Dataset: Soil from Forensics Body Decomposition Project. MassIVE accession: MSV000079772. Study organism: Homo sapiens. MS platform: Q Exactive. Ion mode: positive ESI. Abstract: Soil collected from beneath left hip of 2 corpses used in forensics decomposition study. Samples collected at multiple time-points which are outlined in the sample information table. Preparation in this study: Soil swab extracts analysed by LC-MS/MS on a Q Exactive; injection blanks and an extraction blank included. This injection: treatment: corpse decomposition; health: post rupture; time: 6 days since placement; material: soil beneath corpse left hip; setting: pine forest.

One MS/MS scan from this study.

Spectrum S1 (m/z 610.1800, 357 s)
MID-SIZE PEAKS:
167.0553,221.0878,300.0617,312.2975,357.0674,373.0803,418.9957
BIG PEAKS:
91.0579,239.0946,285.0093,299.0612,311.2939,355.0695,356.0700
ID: Likely siloxane background ion. This scan alone may not settle the call.
